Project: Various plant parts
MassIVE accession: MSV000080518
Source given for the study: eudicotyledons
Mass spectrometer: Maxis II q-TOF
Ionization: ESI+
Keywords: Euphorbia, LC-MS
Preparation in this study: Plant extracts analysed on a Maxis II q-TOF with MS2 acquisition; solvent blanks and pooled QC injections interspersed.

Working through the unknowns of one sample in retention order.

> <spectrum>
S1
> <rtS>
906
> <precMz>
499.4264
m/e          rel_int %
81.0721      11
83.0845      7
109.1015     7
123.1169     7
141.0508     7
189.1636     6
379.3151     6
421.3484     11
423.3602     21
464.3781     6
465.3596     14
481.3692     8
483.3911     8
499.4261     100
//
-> Low-mass fragments fit 109.1015 C8H13+. Tentative formulas, best first: C32H55N2O2+ (46% of fragment height). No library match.

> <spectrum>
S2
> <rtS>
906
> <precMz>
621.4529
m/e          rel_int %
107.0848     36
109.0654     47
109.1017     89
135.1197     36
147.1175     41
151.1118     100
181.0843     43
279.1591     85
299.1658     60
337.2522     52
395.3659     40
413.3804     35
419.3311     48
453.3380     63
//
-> Ion formula probably C40H61O5+.
Peaks:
  107.0848 = C8H11+
  109.0654 = C7H9O+
  109.1017 = C8H13+
  151.1118 = C10H15O+
  279.1591 = C16H23O4+
  337.2522 = C24H33O+
  395.3659 = C29H47+
  419.3311 = C30H43O+
  453.3380 = C30H45O3+ (loss of C10H16O2)

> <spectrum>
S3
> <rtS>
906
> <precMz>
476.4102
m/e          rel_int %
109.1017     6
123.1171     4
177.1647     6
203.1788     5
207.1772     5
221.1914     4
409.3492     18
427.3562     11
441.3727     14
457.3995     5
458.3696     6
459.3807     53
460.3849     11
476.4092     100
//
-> Ion formula probably C30H54NO3+. Another ion of the same compound would help confirm this.
Peaks:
  109.1017 = C8H13+
  177.1647 = C13H21+
  203.1788 = C15H23+
  427.3562 = C29H47O2+ (loss of CH7NO)
  441.3727 = C30H49O2+ (loss of H2O + NH3)
  459.3807 = C30H51O3+ (loss of NH3)
  476.4092 = C30H54NO3+ (precursor)

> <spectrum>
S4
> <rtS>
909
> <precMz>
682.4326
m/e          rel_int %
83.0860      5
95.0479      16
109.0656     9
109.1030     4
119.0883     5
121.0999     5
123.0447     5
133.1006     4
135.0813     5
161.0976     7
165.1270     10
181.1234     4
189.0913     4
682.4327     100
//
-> Low-mass fragments fit 123.0447 C7H7O2+, 109.0656 C7H9O+, 83.0860 C6H11+. No confident formula. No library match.

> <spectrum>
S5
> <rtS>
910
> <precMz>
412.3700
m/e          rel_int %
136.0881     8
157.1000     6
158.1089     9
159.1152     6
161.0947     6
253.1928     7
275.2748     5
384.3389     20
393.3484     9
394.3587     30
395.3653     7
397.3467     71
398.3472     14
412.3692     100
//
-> Neutral losses: H2O to 394.3587, C2H4 to 384.3389. No confident formula. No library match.

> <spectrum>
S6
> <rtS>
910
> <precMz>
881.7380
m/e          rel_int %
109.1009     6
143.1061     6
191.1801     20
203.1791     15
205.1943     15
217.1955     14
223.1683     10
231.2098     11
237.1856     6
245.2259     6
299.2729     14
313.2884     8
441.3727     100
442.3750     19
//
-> Ion formula probably C60H97O4+. A better scan would help confirm this.
Peaks:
  109.1009 = C8H13+
  143.1061 = C8H15O2+
  191.1801 = C14H23+
  203.1791 = C15H23+
  205.1943 = C15H25+
  217.1955 = C16H25+
  223.1683 = C14H23O2+
  231.2098 = C17H27+
  237.1856 = C15H25O2+
  245.2259 = C18H29+
  299.2729 = C22H35+
  313.2884 = C23H37+
  441.3727 = C30H49O2+

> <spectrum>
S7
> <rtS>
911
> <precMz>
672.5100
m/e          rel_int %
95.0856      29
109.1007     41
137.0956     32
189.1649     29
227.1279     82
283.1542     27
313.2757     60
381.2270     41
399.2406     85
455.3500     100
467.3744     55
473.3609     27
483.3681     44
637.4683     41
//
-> Low-mass fragments fit 109.1007 C8H13+, 95.0856 C7H11+. No confident formula. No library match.

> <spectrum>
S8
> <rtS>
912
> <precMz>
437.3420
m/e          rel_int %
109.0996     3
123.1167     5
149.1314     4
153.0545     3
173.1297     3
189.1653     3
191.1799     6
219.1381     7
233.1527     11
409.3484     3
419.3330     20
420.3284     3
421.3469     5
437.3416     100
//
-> Ion formula probably C30H45O2+.
Peaks:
  191.1799 = C14H23+
  219.1381 = C14H19O2+
  233.1527 = C15H21O2+
  409.3484 = C29H45O+ (loss of CO)
  419.3330 = C30H43O+ (loss of H2O)
  437.3416 = C30H45O2+ (precursor)

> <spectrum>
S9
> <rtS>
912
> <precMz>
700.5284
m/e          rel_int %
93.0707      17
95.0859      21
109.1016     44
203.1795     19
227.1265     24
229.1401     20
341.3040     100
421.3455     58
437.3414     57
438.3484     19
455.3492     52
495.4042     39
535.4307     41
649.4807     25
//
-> Tentative formulas, best first: C39H75NO7P+ (96% of fragment height). If right, neutral C39H74NO7P, [M+H]+. Assuming C39H75NO7P+: fragment formulas: 455.3492 C23H52O6P+, 421.3455 C23H50O4P+, 341.3040 C21H41O3+, 227.1265 C12H19O4+, 203.1795 C15H23+, 109.1016 C8H13+, 95.0859 C7H11+, 93.0707 C7H9+. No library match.

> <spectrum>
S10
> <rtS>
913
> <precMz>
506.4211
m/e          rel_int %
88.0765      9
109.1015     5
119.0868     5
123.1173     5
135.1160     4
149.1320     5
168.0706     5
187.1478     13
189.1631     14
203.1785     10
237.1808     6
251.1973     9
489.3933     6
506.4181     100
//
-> Ion formula probably C31H56NO4+.

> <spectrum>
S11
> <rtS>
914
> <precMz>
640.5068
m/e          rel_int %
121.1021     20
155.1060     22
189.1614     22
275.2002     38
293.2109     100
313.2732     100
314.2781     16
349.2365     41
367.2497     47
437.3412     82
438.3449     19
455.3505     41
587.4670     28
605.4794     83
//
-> No confident formula. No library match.

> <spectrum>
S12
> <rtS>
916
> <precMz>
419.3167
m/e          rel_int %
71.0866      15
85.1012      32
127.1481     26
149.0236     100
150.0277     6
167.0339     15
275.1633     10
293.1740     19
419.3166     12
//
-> Tentatively Diisononyl phthalate, CC(C)CCCCCCOC(=O)c1ccccc1C(=O)OCCCCCCC(C)C or a related isomer (C26H42O4, [M+H]+). Likely class: Benzene and substituted derivatives.
Chance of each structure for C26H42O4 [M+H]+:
  Diisononyl phthalate, CC(C)CCCCCCOC(=O)c1ccccc1C(=O)OCCCCCCC(C)C (0.56)
  Bis(3,5,5-trimethylhexyl) phthalate, CC(CCOC(=O)c1ccccc1C(=O)OCCC(C)CC(C)(C)C)CC(C)(C)C (0.08)
  none of these (0.36)
Peaks:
  85.1012 = C6H13+
  127.1481 = C9H19+
  149.0236 = C8H5O3+
  167.0339 = C8H7O4+
  275.1633 = C17H23O3+ (loss of C9H20O)
  293.1740 = C17H25O4+ (loss of C9H18)
  419.3166 = C26H43O4+ (precursor)

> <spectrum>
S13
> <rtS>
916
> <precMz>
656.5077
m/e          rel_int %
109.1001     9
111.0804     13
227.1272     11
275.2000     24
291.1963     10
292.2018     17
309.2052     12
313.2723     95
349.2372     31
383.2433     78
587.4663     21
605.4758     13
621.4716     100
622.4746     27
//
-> Likely formula C37H66O8 ([M+NH4]+, ion C37H70NO8+).
Peaks:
  111.0804 = C7H11O+
  227.1272 = C12H19O4+
  275.2000 = C18H27O2+
  291.1963 = C18H27O3+
  292.2018 = C18H28O3+•
  309.2052 = C18H29O4+
  313.2723 = C19H37O3+
  349.2372 = C21H33O4+
  383.2433 = C21H35O6+
  621.4716 = C37H65O7+ (loss of H2O + NH3)

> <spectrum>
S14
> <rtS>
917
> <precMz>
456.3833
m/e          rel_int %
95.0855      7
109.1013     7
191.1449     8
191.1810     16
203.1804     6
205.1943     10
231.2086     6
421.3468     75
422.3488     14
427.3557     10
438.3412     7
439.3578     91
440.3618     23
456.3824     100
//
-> Likely formula C30H46O2 ([M+NH4]+, ion C30H50NO2+). A better scan would help confirm this.
Peaks:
  95.0855 = C7H11+
  109.1013 = C8H13+
  203.1804 = C15H23+
  205.1943 = C15H25+
  421.3468 = C30H45O+ (loss of H2O + NH3)
  427.3557 = C29H47O2+ (loss of CH3N)
  439.3578 = C30H47O2+ (loss of NH3)
  456.3824 = C30H50NO2+ (precursor)

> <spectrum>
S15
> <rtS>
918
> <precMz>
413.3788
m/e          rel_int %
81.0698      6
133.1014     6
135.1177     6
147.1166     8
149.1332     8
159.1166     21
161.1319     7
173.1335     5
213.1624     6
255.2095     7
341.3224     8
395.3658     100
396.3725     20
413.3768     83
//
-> Likely formula C29H48O ([M+H]+, ion C29H49O+).
Chance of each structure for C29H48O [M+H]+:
  CC(C)C(C)C1CC1C(C)C1CCC2C3=CCC4CC(O)CCC4(C)C3CCC21C (0.06)
  CC(C)CCCC(C)C1CCC2C3=CC=C4CCC(O)CCC4(C)C(CCC21C)C3 (0.04)
  none of these (0.90)
Peaks:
  81.0698 = C6H9+
  159.1166 = C12H15+
  255.2095 = C19H27+ (loss of C10H22O)
  395.3658 = C29H47+ (loss of H2O)
  413.3768 = C29H49O+ (precursor)
